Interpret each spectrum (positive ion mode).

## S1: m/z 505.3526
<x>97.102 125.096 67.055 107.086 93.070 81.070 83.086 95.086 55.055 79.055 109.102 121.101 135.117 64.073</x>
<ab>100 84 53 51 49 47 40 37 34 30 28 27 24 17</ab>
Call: By mass alone: 125.096 C8H13O+, 109.102 C8H13+, 107.086 C8H11+, 97.102 C7H13+, 95.086 C7H11+, 93.070 C7H9+, 83.086 C6H11+, 81.070 C6H9+, 79.055 C6H7+, 67.055 C5H7+, 55.055 C4H7+. No formula scored well. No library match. Eluted at 5.8 min.

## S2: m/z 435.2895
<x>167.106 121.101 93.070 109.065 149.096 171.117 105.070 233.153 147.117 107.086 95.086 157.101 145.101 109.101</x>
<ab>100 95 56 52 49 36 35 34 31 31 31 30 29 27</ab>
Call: By mass alone: 171.117 C13H15+, 157.101 C12H13+, 145.101 C11H13+, 109.101 C8H13+, 109.065 C7H9O+, 107.086 C8H11+, 105.070 C8H9+, 95.086 C7H11+, 93.070 C7H9+. No formula scored well. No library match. Eluted at 5.9 min.

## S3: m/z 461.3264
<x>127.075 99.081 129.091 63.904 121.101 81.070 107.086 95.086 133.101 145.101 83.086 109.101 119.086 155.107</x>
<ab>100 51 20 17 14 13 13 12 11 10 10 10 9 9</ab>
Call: By mass alone: 145.101 C11H13+, 129.091 C7H13O2+, 127.075 C7H11O2+, 119.086 C9H11+, 109.101 C8H13+, 107.086 C8H11+, 99.081 C6H11O+, 95.086 C7H11+, 83.086 C6H11+, 81.070 C6H9+. No formula scored well. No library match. Eluted at 5.9 min.

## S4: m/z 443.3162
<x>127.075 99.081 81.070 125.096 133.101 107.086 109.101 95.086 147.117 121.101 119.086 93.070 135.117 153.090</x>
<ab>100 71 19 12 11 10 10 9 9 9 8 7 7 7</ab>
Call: By mass alone: 127.075 C7H11O2+, 125.096 C8H13O+, 119.086 C9H11+, 109.101 C8H13+, 107.086 C8H11+, 99.081 C6H11O+, 95.086 C7H11+, 93.070 C7H9+, 81.070 C6H9+. No formula scored well. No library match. Eluted at 5.9 min.

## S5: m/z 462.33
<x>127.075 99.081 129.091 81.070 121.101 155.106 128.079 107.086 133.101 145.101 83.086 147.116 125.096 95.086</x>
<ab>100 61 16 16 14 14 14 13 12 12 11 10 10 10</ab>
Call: By mass alone: 145.101 C11H13+, 129.091 C7H13O2+, 127.075 C7H11O2+, 125.096 C8H13O+, 107.086 C8H11+, 99.081 C6H11O+, 95.086 C7H11+, 83.086 C6H11+, 81.070 C6H9+. No formula scored well. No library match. Eluted at 6.0 min.

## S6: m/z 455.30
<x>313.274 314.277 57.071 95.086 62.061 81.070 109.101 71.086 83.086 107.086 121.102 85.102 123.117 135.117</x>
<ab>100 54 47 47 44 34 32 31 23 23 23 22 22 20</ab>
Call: By mass alone: 109.101 C8H13+, 107.086 C8H11+, 95.086 C7H11+, 85.102 C6H13+, 83.086 C6H11+, 81.070 C6H9+, 71.086 C5H11+, 62.061 C2H8NO+, 57.071 C4H9+. No formula scored well. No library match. Eluted at 6.0 min.

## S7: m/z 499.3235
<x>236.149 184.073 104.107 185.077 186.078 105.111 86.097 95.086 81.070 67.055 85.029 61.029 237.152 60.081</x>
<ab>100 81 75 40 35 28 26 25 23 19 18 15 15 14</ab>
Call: By mass alone: 104.107 C5H14NO+, 95.086 C7H11+, 86.097 C5H12N+, 85.029 C4H5O2+, 81.070 C6H9+, 67.055 C5H7+, 61.029 C2H5O2+, 60.081 C3H10N+. Commonly read as 104.107 (choline), 85.029 (the acylcarnitine marker), though other structures fit. No formula scored well. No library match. Eluted at 6.1 min.

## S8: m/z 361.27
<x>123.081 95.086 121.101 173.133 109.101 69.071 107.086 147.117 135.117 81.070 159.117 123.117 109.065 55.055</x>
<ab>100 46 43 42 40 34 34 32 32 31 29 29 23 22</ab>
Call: By mass alone: 159.117 C12H15+, 123.081 C8H11O+, 109.101 C8H13+, 109.065 C7H9O+, 107.086 C8H11+, 95.086 C7H11+, 81.070 C6H9+, 69.071 C5H9+, 55.055 C4H7+. No formula scored well. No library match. Eluted at 6.2 min.

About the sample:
Species: Euphorbiaceae
Instrument: Q-Exactive Plus
Preparation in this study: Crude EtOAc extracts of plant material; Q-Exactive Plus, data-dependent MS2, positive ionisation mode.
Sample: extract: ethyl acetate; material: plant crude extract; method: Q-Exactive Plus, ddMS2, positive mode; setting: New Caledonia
Title: New Caledonian Euphorbiaceae part1
Tags: euphorbiaceae, new-caledonia
Repository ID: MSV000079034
